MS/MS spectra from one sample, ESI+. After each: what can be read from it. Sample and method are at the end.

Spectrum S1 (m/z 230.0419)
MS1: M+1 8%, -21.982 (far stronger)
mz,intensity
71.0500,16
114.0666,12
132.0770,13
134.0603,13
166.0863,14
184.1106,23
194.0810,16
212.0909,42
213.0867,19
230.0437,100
Composition C10H9NNaO4+; not identified further. Another ion of the same compound would help confirm this. It comes off at 478 s.

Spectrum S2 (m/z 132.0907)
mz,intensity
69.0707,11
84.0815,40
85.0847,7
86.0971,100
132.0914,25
Low-mass fragments fit 86.0971 C5H12N+, 84.0815 C5H10N+, 69.0707 C5H9+. The spectrum may be mixed. It comes off at 477 s.

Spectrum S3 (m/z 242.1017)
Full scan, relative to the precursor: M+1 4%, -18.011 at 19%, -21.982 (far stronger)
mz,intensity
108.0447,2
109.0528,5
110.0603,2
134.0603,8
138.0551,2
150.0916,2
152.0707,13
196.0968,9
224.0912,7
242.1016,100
Mass differences fit H2O to 224.0912, CH2O2 to 196.0968, C5H8O4 to 110.0603. Low-mass fragments fit 152.0707 C8H10NO2+, 150.0916 C9H12NO+, 138.0551 C7H8NO2+, 110.0603 C6H8NO+, 108.0447 C6H6NO+. It comes off at 386 s.

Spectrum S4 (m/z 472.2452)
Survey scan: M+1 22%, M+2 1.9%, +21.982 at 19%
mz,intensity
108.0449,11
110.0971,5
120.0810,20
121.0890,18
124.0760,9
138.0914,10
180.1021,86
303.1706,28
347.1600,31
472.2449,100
Low-mass fragments fit 138.0914 C8H12NO+, 124.0760 C7H10NO+, 120.0810 C8H10N+, 110.0971 C7H12N+, 108.0449 C6H6NO+. Ranked ion formulas (unconfirmed): C25H34N3O6+ (98% of fragment height). It comes off at 327 s.

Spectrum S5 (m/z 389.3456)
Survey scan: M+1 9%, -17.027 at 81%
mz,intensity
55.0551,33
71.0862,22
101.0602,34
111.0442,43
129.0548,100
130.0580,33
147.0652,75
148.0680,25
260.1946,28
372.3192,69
Likely Di(2-ethylhexyl) adipate, CCCCC(CC)COC(=O)CCCCC(=O)OCC(CC)CCCC (C22H42O4, [M+NH4]+). Class: Fatty Acyls. The selected precursor is its M+1 isotope peak. It comes off at 175 s.

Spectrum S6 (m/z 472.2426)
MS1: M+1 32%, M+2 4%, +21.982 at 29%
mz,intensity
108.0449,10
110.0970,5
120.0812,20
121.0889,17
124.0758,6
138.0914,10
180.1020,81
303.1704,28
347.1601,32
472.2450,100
Low-mass fragments fit 138.0914 C8H12NO+, 124.0758 C7H10NO+, 120.0812 C8H10N+, 110.0970 C7H12N+, 108.0449 C6H6NO+. It comes off at 333 s.

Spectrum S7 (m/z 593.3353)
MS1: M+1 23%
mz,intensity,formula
136.0759,12,C8H10NO+
180.1020,26,C10H14NO2+
211.1231,19,C14H15N2+
225.1384,8,C15H17N2+
269.1285,8,C16H17N2O2+
303.1705,16,C17H23N2O3+
343.1653,20,C19H23N2O4+
344.1729,51,C19H24N2O4+•
468.2498,17,C26H34N3O5+
593.3331,100,C33H45N4O6+ precursor
Ion C33H45N4O6+, likely [M+H]+ of C33H44N4O6; structure open. It comes off at 226 s.
Possible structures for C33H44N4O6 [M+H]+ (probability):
- CCC1=C(C)C(CC2=NC(=Cc3[nH]c(CC4NC(=O)C(C)C4CC)c(C)c3CCC(=O)O)C(CCC(=O)O)=C2C)NC1=O (in silico), p=17%
- something else, p=83%

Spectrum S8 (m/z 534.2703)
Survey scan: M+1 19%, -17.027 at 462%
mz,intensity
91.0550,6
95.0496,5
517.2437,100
Mass differences fit NH3 to 517.2437. Low-mass fragments fit 95.0496 C6H7O+, 91.0550 C7H7+. Ranked ion formulas (unconfirmed): C20H46N3O9P2+ (90% of fragment height). It comes off at 185 s.

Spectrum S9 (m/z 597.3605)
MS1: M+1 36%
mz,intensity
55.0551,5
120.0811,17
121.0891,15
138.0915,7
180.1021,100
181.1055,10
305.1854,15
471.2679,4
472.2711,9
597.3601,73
Low-mass fragments fit 138.0915 C8H12NO+, 120.0811 C8H10N+. It comes off at 208 s.

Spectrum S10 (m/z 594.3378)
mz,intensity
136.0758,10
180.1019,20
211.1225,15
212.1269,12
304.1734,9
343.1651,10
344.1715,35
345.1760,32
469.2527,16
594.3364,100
Ion formula probably C33H45N4O6+. The selected precursor is its M+1 isotope peak. It comes off at 214 s.

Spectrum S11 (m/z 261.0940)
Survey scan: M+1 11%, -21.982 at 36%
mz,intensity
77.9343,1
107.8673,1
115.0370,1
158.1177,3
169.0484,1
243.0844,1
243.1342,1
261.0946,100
Composition C9H18NaO7+; not identified further. Another ion of the same compound would help confirm this. It comes off at 457 s.

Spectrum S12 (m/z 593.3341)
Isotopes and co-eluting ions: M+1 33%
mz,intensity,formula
136.0759,11,C8H10NO+
180.1021,24,C10H14NO2+
211.1231,17,C14H15N2+
225.1386,8,C15H17N2+
269.1282,9,C16H17N2O2+
303.1702,15,C17H23N2O3+
343.1653,19,C19H23N2O4+
344.1730,46,C19H24N2O4+•
468.2497,16,C26H34N3O5+
593.3331,100,C33H45N4O6+ precursor
Ion formula probably C33H45N4O6+. It comes off at 232 s.
Possible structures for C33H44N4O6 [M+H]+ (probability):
- CCC1=C(C)C(CC2=NC(=Cc3[nH]c(CC4NC(=O)C(C)C4CC)c(C)c3CCC(=O)O)C(CCC(=O)O)=C2C)NC1=O (in silico), p=17%
- something else, p=83%

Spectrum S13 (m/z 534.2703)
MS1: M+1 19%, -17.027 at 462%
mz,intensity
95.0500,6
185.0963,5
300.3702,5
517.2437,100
Mass differences fit NH3 to 517.2437. Low-mass fragments fit 95.0500 C6H7O+. Ranked ion formulas (unconfirmed): C20H46N3O9P2+ (80% of fragment height). It comes off at 184 s.

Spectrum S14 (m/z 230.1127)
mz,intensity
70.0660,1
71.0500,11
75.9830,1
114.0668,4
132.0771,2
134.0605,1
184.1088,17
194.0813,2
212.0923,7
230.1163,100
Unknown. The spectrum may be mixed. It comes off at 472 s.

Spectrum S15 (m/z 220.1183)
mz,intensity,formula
55.0552,5,C4H7+
56.0505,3,C3H6N+
78.0654,2,
81.0342,6,C5H5O+
84.0451,8,C4H6NO+
172.0971,7,C8H14NO3+
174.1125,49,C8H16NO3+
184.0969,12,C9H14NO3+
202.1076,44,C9H16NO4+
220.1183,100,C9H18NO5+ precursor
Likely CC(C)C(NC(C(=O)O)C(C)O)C(=O)O (C9H17NO5, [M+H]+). Class: Carboxylic acids and derivatives. The spectrum may be mixed. It comes off at 466 s.
Possible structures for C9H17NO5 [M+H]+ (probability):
- CC(C)C(NC(C(=O)O)C(C)O)C(=O)O, p=79%
- something else, p=21%

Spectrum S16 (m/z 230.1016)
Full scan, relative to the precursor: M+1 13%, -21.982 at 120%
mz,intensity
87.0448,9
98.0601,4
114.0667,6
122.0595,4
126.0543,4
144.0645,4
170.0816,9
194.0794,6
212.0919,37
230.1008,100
Mass differences fit H2O to 212.0919, C2H4O2 to 170.0816, C5H8O4 to 98.0601. Low-mass fragments fit 170.0816 C8H12NO3+, 98.0601 C5H8NO+, 87.0448 C4H7O2+. It comes off at 423 s.

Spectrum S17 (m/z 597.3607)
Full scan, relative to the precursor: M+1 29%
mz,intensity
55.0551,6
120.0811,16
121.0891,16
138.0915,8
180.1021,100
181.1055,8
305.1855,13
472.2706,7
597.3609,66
Low-mass fragments fit 138.0915 C8H12NO+, 120.0811 C8H10N+. It comes off at 204 s.

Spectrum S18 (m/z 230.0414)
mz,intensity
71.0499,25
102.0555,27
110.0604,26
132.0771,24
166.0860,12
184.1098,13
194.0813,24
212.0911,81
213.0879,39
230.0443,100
Low-mass fragments fit 110.0604 C6H8NO+, 102.0555 C4H8NO2+, 71.0499 C4H7O+. The spectrum may be mixed. It comes off at 480 s.

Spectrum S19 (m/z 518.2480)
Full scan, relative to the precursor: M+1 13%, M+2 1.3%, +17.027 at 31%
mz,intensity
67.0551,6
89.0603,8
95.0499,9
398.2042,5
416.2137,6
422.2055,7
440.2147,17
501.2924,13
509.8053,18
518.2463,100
Low-mass fragments fit 95.0499 C6H7O+, 89.0603 C4H9O2+. It comes off at 184 s.

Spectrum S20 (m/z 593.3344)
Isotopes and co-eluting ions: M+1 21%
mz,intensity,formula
136.0759,11,C8H10NO+
180.1020,27,C10H14NO2+
211.1231,17,C14H15N2+
225.1389,8,C15H17N2+
269.1287,9,C16H17N2O2+
303.1705,17,C17H23N2O3+
343.1654,18,C19H23N2O4+
344.1730,49,C19H24N2O4+•
468.2492,16,C26H34N3O5+
593.3331,100,C33H45N4O6+ precursor
Ion C33H45N4O6+, likely [M+H]+ of C33H44N4O6; structure open. It comes off at 223 s.
Possible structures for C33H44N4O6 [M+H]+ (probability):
- CCC1=C(C)C(CC2=NC(=Cc3[nH]c(CC4NC(=O)C(C)C4CC)c(C)c3CCC(=O)O)C(CCC(=O)O)=C2C)NC1=O (in silico), p=17%
- something else, p=83%

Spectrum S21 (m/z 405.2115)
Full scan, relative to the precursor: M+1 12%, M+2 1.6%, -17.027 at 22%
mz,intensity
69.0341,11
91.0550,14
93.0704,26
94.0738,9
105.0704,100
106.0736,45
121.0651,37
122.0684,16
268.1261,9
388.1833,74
Ion formula probably C22H30NO6+. The selected precursor is its M+1 isotope peak. It comes off at 184 s.

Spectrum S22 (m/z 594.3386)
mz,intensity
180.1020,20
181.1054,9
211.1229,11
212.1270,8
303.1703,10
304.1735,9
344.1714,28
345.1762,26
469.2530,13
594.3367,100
Ion formula probably C33H45N4O6+. The selected precursor is its M+1 isotope peak. It comes off at 199 s.

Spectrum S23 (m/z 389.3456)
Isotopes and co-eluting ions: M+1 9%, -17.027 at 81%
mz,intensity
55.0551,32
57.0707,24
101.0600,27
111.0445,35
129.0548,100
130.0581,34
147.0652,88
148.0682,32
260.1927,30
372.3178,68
Likely Di(2-ethylhexyl) adipate, CCCCC(CC)COC(=O)CCCCC(=O)OCC(CC)CCCC (C22H42O4, [M+NH4]+). Class: Fatty Acyls. The selected precursor is its M+1 isotope peak. It comes off at 176 s.

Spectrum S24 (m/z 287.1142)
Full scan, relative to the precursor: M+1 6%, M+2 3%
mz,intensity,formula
145.0761,6,C9H9N2+
158.0841,3,C10H10N2+•
170.0713,4,C10H8N3+
172.0867,10,C10H10N3+
173.1079,3,C11H13N2+
198.0662,4,C11H8N3O+
243.0876,7,C12H11N4O2+
244.1081,3,C13H14N3O2+
269.1759,3,
287.1138,100,C14H15N4O3+ precursor
Likely 10-(2-hydroxyethyl)-7,8-dimethylbenzo[g]pteridine-2,4-dione, Cc1cc2nc3c(=O)[nH]c(=O)nc-3n(CCO)c2cc1C (C14H14N4O3, [M+H]+). Class: Pteridines and derivatives. It comes off at 253 s.
Possible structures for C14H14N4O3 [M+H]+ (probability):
- 10-(2-hydroxyethyl)-7,8-dimethylbenzo[g]pteridine-2,4-dione, Cc1cc2nc3c(=O)[nH]c(=O)nc-3n(CCO)c2cc1C, p=71%
- 10-(methoxymethyl)-7,8-dimethylbenzo[g]pteridine-2,4-dione, COCn1c2nc(=O)[nH]c(=O)c-2nc2cc(C)c(C)cc21, p=3%
- something else, p=26%

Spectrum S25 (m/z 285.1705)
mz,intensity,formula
69.0707,10,C5H9+
73.0657,13,C4H9O+
105.0704,10,C8H9+
115.0758,56,C6H11O2+
119.0859,30,C9H11+
159.1170,33,C12H15+
203.1433,100,C14H19O+
221.1539,26,C14H21O2+
231.1381,10,C15H19O2+
249.1490,12,C15H21O3+
Ion C15H25O5+, likely [M+H]+ of C15H24O5; structure open. The spectrum may be mixed. It comes off at 496 s.

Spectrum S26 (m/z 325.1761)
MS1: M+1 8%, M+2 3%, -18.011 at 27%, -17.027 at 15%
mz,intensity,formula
55.0552,9,C4H7+
91.0547,5,C7H7+
126.0917,12,C7H12NO+
136.0759,37,C8H10NO+
164.0708,52,C9H10NO2+
182.0814,100,C9H12NO3+
325.1732,5,C16H25N2O5+ precursor
Ion formula probably C16H25N2O5+. Another ion of the same compound would help confirm this. It comes off at 229 s.

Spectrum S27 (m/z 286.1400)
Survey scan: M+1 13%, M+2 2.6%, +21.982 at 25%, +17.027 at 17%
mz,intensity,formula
56.0504,22,C3H6N+
58.0661,18,C3H8N+
70.0659,54,C4H8N+
116.0710,100,C5H10NO2+
143.0816,43,C6H11N2O2+
171.0765,72,C7H11N2O3+
173.0927,11,C7H13N2O3+
199.1077,81,C9H15N2O3+
268.1187,7,
286.1388,72,C12H20N3O5+ precursor
Ion C12H20N3O5+, likely [M+H]+ of C12H19N3O5; structure open. It comes off at 430 s.
Possible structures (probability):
- CC=C(NC(=O)C(N)CO)C(=O)N1CCCC1C(=O)O as [M+H]+ (in silico), p=6%
- Ser-Thr-Pro, CC(O)C(NC(=O)C(N)CO)C(=O)N1CCCC1C(=O)O as [M+H-H2O]+, p=6%
- something else, p=88%

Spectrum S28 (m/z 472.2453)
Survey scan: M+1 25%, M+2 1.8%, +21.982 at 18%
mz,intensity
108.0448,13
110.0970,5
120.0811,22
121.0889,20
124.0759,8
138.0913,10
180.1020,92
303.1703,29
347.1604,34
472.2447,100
Low-mass fragments fit 124.0759 C7H10NO+, 120.0811 C8H10N+, 110.0970 C7H12N+, 108.0448 C6H6NO+. Ranked ion formulas (unconfirmed): C25H34N3O6+ (100% of fragment height). It comes off at 330 s.

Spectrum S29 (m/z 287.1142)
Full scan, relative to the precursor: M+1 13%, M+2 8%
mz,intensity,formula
103.0549,3,C8H7+
145.0762,6,C9H9N2+
170.0708,3,C10H8N3+
172.0867,10,C10H10N3+
173.1081,3,C11H13N2+
198.0661,4,C11H8N3O+
243.0878,8,C12H11N4O2+
244.1089,3,C13H14N3O2+
269.1738,3,
287.1139,100,C14H15N4O3+ precursor
Likely 10-(2-hydroxyethyl)-7,8-dimethylbenzo[g]pteridine-2,4-dione, Cc1cc2nc3c(=O)[nH]c(=O)nc-3n(CCO)c2cc1C (C14H14N4O3, [M+H]+). Class: Pteridines and derivatives. It comes off at 250 s.
Possible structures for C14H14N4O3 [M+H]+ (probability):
- 10-(2-hydroxyethyl)-7,8-dimethylbenzo[g]pteridine-2,4-dione, Cc1cc2nc3c(=O)[nH]c(=O)nc-3n(CCO)c2cc1C, p=71%
- 10-(methoxymethyl)-7,8-dimethylbenzo[g]pteridine-2,4-dione, COCn1c2nc(=O)[nH]c(=O)c-2nc2cc(C)c(C)cc21, p=3%
- something else, p=26%

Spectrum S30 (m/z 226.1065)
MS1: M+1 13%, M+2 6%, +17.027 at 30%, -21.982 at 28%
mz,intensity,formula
67.0551,5,C5H7+
85.0657,3,C5H9O+
91.0548,3,C7H7+
95.0498,4,C6H7O+
96.0451,14,C5H6NO+
165.0547,4,C9H9O3+
180.1021,26,C10H14NO2+
208.0968,4,C11H14NO3+
209.0552,4,
226.1074,100,C11H16NO4+ precursor
Composition C11H16NO4+; not identified further. A better scan would help confirm this. It comes off at 483 s.
Possible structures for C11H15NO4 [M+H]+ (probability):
- O=C(O)C1CCCN1Cc1ccc(CO)o1, p=10%
- something else, p=90%

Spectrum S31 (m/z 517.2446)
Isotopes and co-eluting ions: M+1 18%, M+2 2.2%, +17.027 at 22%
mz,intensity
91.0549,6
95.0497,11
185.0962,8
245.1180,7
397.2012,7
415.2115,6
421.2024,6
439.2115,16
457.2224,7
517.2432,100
Ranked ion formulas (unconfirmed): C28H37O9+ (96% of fragment height); C23H42NaO9S+ (96% of fragment height). If C28H37O9+: fragment formulas: 457.2224 C26H33O7+, 439.2115 C26H31O6+, 421.2024 C26H29O5+, 415.2115 C24H31O6+, 397.2012 C24H29O5+, 245.1180 C15H17O3+, 185.0962 C13H13O+, 95.0497 C6H7O+, 91.0549 C7H7+. It comes off at 186 s.

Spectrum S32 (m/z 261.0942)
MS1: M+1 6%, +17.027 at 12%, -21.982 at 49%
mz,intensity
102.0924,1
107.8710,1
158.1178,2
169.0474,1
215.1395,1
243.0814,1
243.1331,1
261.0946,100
Ion formula probably C9H18NaO7+. A better scan would help confirm this. It comes off at 458 s.

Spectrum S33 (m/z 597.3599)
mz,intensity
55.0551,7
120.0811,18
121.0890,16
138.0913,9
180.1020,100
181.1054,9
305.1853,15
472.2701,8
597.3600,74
Low-mass fragments fit 138.0913 C8H12NO+, 120.0811 C8H10N+. It comes off at 206 s.

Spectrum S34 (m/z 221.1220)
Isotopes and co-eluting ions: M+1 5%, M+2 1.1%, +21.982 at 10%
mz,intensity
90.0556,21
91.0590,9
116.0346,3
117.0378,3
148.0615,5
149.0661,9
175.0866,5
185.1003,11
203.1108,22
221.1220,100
Ion formula probably C9H18NO5+. The selected precursor is its M+1 isotope peak. It comes off at 384 s.

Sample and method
Organism: Homo sapiens
MS platform: Thermo Q Exactive HF hybrid Orbitrap
Sample metadata: clinical group: not peanut allergic (tolerant); material: feces; chromatography: HILIC; SeQuant ZIC-pHILIC (150 x 2.1 mm,5um); allergic infant: Tolerant 8 yrs
Dataset: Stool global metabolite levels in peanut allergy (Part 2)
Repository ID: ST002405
